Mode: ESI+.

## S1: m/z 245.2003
- 77.0648 : 1
- 97.0602 : 1
- 102.9717 : 1
- 119.0627 : 3
- 121.8464 : 1
- 125.9299 : 1
- 127.0212 : 1
- 127.8878 : 1
- 128.1443 : 1
- 131.0615 : 5 "C8H7N2+ (loss of C8H18)"
- 132.0685 : 30
- 133.0712 : 2
- 144.0637 : 1
- 144.8213 : 1
- 145.0764 : 19 "C9H9N2+ (loss of C7H16)"
- 146.0807 : 7
- 147.0858 : 1
- 149.1050 : 1
- 155.0316 : 1
- 159.0919 : 3 "C10H11N2+ (loss of C6H14)"
- 160.0947 : 2
- 162.8580 : 1
- 172.0539 : 1
- 173.1067 : 1
- 173.1407 : 1
- 174.1154 : 1
- 190.1435 : 1
- 235.0105 : 1
- 245.2031 : 100 "precursor"
Best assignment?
Likely formula C16H24N2 ([M+H]+, ion C16H25N2+). This scan alone may not settle the call. Estimated probability 0.77. Elutes at 306 s.
Possible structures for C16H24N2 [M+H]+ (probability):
  2-nonyl-1H-benzimidazole, CCCCCCCCCc1nc2ccccc2[nH]1: 33%
  2-(3-ethylheptyl)-1H-benzimidazole, CCCCC(CC)CCc1nc2ccccc2[nH]1: 3%
  not listed: 64%

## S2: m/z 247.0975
- 51.9348 : 1
- 92.0491 : 2 "C6H6N+ (loss of C9H5N3)"
- 94.9985 : 1
- 102.0328 : 3 "C7H4N+ (loss of C8H7N3)"
- 108.0457 : 1
- 119.0609 : 11 "C7H7N2+ (loss of C8H4N2)"
- 129.0444 : 17 "C8H5N2+ (loss of C7H6N2)"
- 130.0430 : 5
- 131.1056 : 1
- 132.0698 : 2
- 144.0780 : 1
- 147.0549 : 3
- 149.9146 : 1
- 156.0509 : 2
- 160.0985 : 1
- 160.8694 : 1
- 161.1242 : 1
- 162.8757 : 1
- 168.2074 : 1
- 203.9387 : 1
- 211.0565 : 1
- 211.0767 : 1
- 220.0873 : 3 "C14H10N3+ (loss of HCN)"
- 223.0938 : 1
- 229.1348 : 2
- 245.2007 : 4
- 247.1000 : 100 "precursor"
What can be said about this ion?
Likely formula C15H10N4 ([M+H]+, ion C15H11N4+). This scan alone may not settle the call. Estimated probability 0.73. Elutes at 312 s.

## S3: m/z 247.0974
- 56.9400 : 1
- 93.0797 : 1
- 97.0818 : 1
- 102.0348 : 2 "C7H4N+ (loss of C8H7N3)"
- 105.0652 : 1
- 111.9856 : 1
- 119.0603 : 7 "C7H7N2+ (loss of C8H4N2)"
- 119.9748 : 1
- 120.0585 : 1
- 123.0743 : 1
- 129.0451 : 12 "C8H5N2+ (loss of C7H6N2)"
- 130.0441 : 2
- 131.0399 : 1
- 132.0663 : 1
- 144.0613 : 1
- 145.0702 : 1
- 147.0562 : 2
- 179.0620 : 1 "C12H7N2+ (loss of C3H4N2)"
- 190.1050 : 1
- 191.9464 : 1
- 196.9653 : 1
- 202.9800 : 1
- 208.0800 : 1
- 216.9441 : 1
- 219.0805 : 1
- 220.0911 : 2
- 223.9619 : 1
- 227.9884 : 1
- 232.9209 : 1
- 245.2002 : 2
- 247.0992 : 100 "precursor"
What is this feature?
Likely formula C15H10N4 ([M+H]+, ion C15H11N4+). Estimated probability 0.84. Elutes at 311 s.

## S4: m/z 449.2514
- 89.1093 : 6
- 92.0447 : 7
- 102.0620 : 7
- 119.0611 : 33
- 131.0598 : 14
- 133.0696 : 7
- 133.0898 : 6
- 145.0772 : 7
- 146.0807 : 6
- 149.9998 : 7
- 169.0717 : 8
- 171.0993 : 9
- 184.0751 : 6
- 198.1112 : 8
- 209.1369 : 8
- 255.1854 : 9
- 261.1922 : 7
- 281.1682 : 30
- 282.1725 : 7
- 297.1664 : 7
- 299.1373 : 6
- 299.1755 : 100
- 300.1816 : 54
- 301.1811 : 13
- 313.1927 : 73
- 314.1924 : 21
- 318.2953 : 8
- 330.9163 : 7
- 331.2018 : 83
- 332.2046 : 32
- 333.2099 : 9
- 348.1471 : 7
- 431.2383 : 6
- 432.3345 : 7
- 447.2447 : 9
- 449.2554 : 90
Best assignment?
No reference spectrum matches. Tentative formulas, best first: C26H33N4O3+ 0.17. Low-mass fragments fit 146.0807 C6H12NO3+. Elutes at 281 s.

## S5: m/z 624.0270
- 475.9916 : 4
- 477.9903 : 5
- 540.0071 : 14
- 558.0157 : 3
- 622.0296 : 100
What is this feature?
Reads as inorganic or metal-containing ion. This scan alone may not settle the call. Estimated probability 0.57. Elutes at 320 s.

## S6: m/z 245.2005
- 119.0623 : 5
- 121.0979 : 2
- 131.0610 : 5 "C8H7N2+ (loss of C8H18)"
- 132.0686 : 37
- 133.0730 : 5
- 138.1274 : 2 "C9H16N+ (loss of C7H9N)"
- 145.0768 : 20 "C9H9N2+ (loss of C7H16)"
- 146.0838 : 5
- 159.0915 : 2 "C10H11N2+ (loss of C6H14)"
- 180.1736 : 3 "C12H22N+ (loss of C4H3N)"
- 187.1262 : 1
- 208.1761 : 2
- 245.2032 : 100 "precursor"
What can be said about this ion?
[M+H]+ of C16H24N2; best candidate, uncertain: 2-nonyl-1H-benzimidazole, CCCCCCCCCc1nc2ccccc2[nH]1. Likely class: Benzimidazoles. Estimated probability 0.66. Elutes at 305 s.
Possible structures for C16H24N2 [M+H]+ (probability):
  2-nonyl-1H-benzimidazole, CCCCCCCCCc1nc2ccccc2[nH]1: 66%
  not listed: 34%

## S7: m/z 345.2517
- 52.9588 : 5
- 95.0819 : 5
- 118.0979 : 5
- 119.0594 : 5 "C7H7N2+"
- 119.0876 : 5
- 131.0593 : 4 "C8H7N2+"
- 132.0645 : 10
- 132.1002 : 5 "C6H14NO2+"
- 133.0825 : 6
- 135.1066 : 5
- 137.0645 : 4
- 141.1004 : 6 "C7H13N2O+"
- 145.0735 : 10
- 145.1014 : 6 "C11H13+"
- 147.1446 : 5
- 176.1296 : 5
- 201.1315 : 8
- 202.9886 : 4
- 209.1025 : 6
- 225.1778 : 5
- 235.1477 : 6 "C18H19+ (loss of C3H14N2O2)"
- 244.1763 : 6
- 245.8879 : 5
- 246.9214 : 4
- 249.1481 : 5
- 262.9822 : 6
- 271.1909 : 4
- 273.1526 : 5
- 295.1475 : 4
- 299.2480 : 39 "C20H31N2+ (loss of CH2O2)"
- 300.2575 : 6
- 327.2446 : 100 "C21H31N2O+ (loss of H2O)"
- 328.2515 : 28
- 329.2200 : 5 "C20H29N2O2+ (loss of CH4)"
- 329.2568 : 13
- 345.2549 : 59 "precursor"
Annotation?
Best ion formula, uncertain: C21H33N2O2+. Estimated probability 0.61. Elutes at 310 s.

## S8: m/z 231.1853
- 109.9493 : 2
- 119.0592 : 4 "C7H7N2+ (loss of C8H16)"
- 119.0853 : 3 "C9H11+ (loss of C6H12N2)"
- 121.0761 : 2
- 131.0608 : 7 "C8H7N2+ (loss of C7H16)"
- 132.0689 : 57
- 133.0733 : 6
- 137.0962 : 3
- 144.0644 : 2
- 145.0769 : 19 "C9H9N2+ (loss of C6H14)"
- 146.0814 : 4
- 147.0854 : 2
- 157.0883 : 2
- 158.0858 : 5
- 159.0938 : 4
- 229.1666 : 3
- 231.1870 : 100 "precursor"
What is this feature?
[M+H]+ of C15H22N2; best candidate, uncertain: 2-octyl-1H-benzimidazole, CCCCCCCCc1nc2ccccc2[nH]1. Likely class: Benzimidazoles. Estimated probability 0.65. Elutes at 285 s.
Possible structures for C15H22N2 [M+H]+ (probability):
  2-octyl-1H-benzimidazole, CCCCCCCCc1nc2ccccc2[nH]1: 65%
  not listed: 35%

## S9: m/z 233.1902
- 105.0689 : 3
- 119.0851 : 4 "C9H11+ (loss of C7H14O)"
- 133.0640 : 4 "C9H9O+ (loss of C7H16)"
- 133.1012 : 4 "C10H13+ (loss of C6H12O)"
- 135.1176 : 3
- 147.1176 : 3
- 159.0819 : 3
- 159.1176 : 6 "C12H15+ (loss of C4H10O)"
- 161.0978 : 10 "C11H13O+ (loss of C5H12)"
- 175.1118 : 4 "C12H15O+ (loss of C4H10)"
- 187.1150 : 5
- 189.1293 : 3
- 201.1291 : 11
- 202.1357 : 4
- 203.1425 : 7 "C14H19O+ (loss of C2H6)"
- 217.1602 : 88 "C15H21O+ (loss of CH4)"
- 218.1630 : 12
- 233.1921 : 100 "precursor"
Annotation?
Likely formula C16H24O ([M+H]+, ion C16H25O+). Estimated probability 0.79. Elutes at 270 s.
Possible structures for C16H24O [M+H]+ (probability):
  1-(3,5-ditert-butylphenyl)ethanone, CC(=O)c1cc(C(C)(C)C)cc(C(C)(C)C)c1: 10%
  not listed: 90%

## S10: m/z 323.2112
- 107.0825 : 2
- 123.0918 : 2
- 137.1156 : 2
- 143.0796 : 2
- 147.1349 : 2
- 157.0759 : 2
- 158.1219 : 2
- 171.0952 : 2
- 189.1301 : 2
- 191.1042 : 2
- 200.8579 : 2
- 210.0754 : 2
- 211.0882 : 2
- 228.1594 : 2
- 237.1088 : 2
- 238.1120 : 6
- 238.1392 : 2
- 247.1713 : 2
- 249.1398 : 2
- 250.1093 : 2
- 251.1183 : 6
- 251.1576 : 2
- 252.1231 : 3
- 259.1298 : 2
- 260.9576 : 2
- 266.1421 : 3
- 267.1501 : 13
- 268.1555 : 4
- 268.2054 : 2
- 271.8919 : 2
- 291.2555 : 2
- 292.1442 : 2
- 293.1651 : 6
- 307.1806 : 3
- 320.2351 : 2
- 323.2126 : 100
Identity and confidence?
Best ion formula, uncertain: C21H27N2O+. Elutes at 319 s.

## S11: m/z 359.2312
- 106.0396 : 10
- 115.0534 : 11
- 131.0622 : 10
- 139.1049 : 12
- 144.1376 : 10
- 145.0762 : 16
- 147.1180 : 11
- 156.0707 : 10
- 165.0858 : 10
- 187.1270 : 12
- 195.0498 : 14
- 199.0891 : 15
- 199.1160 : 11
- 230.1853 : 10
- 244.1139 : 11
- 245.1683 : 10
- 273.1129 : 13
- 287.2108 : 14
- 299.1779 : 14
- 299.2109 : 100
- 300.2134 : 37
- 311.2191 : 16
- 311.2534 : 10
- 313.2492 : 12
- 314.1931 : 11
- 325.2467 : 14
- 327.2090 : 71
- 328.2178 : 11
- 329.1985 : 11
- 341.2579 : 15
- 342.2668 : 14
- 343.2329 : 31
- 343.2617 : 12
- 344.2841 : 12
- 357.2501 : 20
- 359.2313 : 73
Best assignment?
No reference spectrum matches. No confident formula. Losses from the precursor: CH4O to 327.2090, H2S to 325.2467, C2H4O2 to 299.2109. Elutes at 277 s.

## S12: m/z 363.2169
- 119.0611 : 22 "C7H7N2+"
- 120.0612 : 10
- 132.0680 : 19
- 133.0761 : 11 "C8H9N2+"
- 134.0845 : 10
- 142.8347 : 9
- 145.0738 : 20
- 146.0801 : 21
- 149.0345 : 8
- 157.0802 : 17
- 158.0820 : 14
- 159.0736 : 9
- 164.1445 : 10 "C11H18N+ (loss of C11H9N3O)"
- 165.1293 : 8 "C11H17O+ (loss of C11H10N4)"
- 169.0750 : 9 "C11H9N2+ (loss of C11H18N2O)"
- 171.0641 : 9
- 183.1009 : 8
- 184.1048 : 8
- 187.0874 : 9 "C11H11N2O+ (loss of C11H16N2)"
- 199.1537 : 9 "C9H19N4O+ (loss of C13H8)"
- 227.1550 : 32 "C15H19N2+ (loss of C7H8N2O)"
- 228.1540 : 13
- 230.1220 : 9
- 245.1677 : 100 "C15H21N2O+ (loss of C7H6N2)"
- 246.1002 : 8 "C16H12N3+ (loss of C6H15NO)"
- 246.1693 : 29
- 257.1738 : 10 "C15H21N4+ (loss of C7H6O)"
- 279.1899 : 9
- 299.1970 : 12
- 299.2460 : 13
- 305.1375 : 8 "C18H17N4O+ (loss of C4H10)"
- 310.2650 : 8
- 346.2389 : 10
- 347.2015 : 14
- 361.2117 : 17
- 363.2148 : 32
Which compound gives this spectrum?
Likely formula C22H26N4O ([M+H]+, ion C22H27N4O+). This scan alone may not settle the call. Estimated probability 0.83. Elutes at 267 s.

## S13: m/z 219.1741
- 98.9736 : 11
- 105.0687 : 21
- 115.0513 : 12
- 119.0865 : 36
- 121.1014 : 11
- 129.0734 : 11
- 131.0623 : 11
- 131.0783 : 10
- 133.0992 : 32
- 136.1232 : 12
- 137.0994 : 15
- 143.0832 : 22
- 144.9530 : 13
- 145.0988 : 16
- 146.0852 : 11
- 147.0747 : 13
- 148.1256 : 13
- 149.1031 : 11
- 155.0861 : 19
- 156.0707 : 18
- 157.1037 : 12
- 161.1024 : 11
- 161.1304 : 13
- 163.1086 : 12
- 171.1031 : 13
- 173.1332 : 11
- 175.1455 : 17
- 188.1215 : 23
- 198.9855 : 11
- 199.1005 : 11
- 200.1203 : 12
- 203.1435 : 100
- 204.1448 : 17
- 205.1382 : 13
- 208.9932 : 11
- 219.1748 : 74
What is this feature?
Best ion formula, uncertain: C15H23O+. Much of the strong signal is not assigned to this ion. Elutes at 264 s.

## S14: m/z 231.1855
- 119.0590 : 4 "C7H7N2+ (loss of C8H16)"
- 119.0827 : 2
- 131.0600 : 7 "C8H7N2+ (loss of C7H16)"
- 132.0685 : 46
- 133.0724 : 4
- 137.0987 : 1
- 145.0765 : 20 "C9H9N2+ (loss of C6H14)"
- 146.0811 : 5
- 159.0927 : 3 "C10H11N2+ (loss of C5H12)"
- 231.1875 : 100 "precursor"
Annotation?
[M+H]+ of C15H22N2; best candidate, uncertain: 2-octyl-1H-benzimidazole, CCCCCCCCc1nc2ccccc2[nH]1. Likely class: Benzimidazoles. Estimated probability 0.68. Elutes at 284 s.
Possible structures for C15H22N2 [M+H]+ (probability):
  2-octyl-1H-benzimidazole, CCCCCCCCc1nc2ccccc2[nH]1: 68%
  not listed: 32%

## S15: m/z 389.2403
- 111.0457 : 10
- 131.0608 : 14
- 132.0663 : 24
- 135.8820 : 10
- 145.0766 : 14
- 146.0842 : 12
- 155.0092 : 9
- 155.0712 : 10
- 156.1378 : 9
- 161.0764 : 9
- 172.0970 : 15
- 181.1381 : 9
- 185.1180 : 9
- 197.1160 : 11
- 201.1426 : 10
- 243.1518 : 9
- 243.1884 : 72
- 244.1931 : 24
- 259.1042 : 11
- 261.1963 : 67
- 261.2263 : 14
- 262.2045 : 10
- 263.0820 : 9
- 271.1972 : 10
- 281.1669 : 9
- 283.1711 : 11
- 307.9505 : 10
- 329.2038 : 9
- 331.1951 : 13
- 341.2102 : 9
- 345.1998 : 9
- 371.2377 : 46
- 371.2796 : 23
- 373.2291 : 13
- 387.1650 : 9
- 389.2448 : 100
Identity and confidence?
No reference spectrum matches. No confident formula. Low-mass fragments fit 111.0457 C6H7O2+. Elutes at 278 s.

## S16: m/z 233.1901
- 105.0699 : 5 "C8H9+ (loss of C8H16O)"
- 119.0857 : 7 "C9H11+ (loss of C7H14O)"
- 131.0836 : 4
- 133.0650 : 9 "C9H9O+ (loss of C7H16)"
- 133.1011 : 7 "C10H13+ (loss of C6H12O)"
- 135.1164 : 6 "C10H15+ (loss of C6H10O)"
- 145.1006 : 3
- 147.1171 : 4
- 157.1006 : 3
- 159.0825 : 3
- 159.1155 : 4
- 161.0967 : 10 "C11H13O+ (loss of C5H12)"
- 161.1323 : 3
- 173.0964 : 4
- 175.1113 : 6 "C12H15O+ (loss of C4H10)"
- 187.1117 : 4
- 189.1229 : 4
- 201.1299 : 13
- 202.1335 : 3
- 203.1441 : 8 "C14H19O+ (loss of C2H6)"
- 217.1604 : 100 "C15H21O+ (loss of CH4)"
- 218.1624 : 14
- 233.1913 : 86 "precursor"
What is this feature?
Likely formula C16H24O ([M+H]+, ion C16H25O+). Estimated probability 0.78. Elutes at 272 s.
Possible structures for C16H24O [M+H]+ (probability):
  1-(3,5-ditert-butylphenyl)ethanone, CC(=O)c1cc(C(C)(C)C)cc(C(C)(C)C)c1: 10%
  not listed: 90%

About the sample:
Instrument: impact
Material: sea surface water
Method: injection 20 uL
Extract: carbon solid-phase filter
Dataset: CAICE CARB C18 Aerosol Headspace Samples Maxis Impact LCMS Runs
Keywords: CAICE
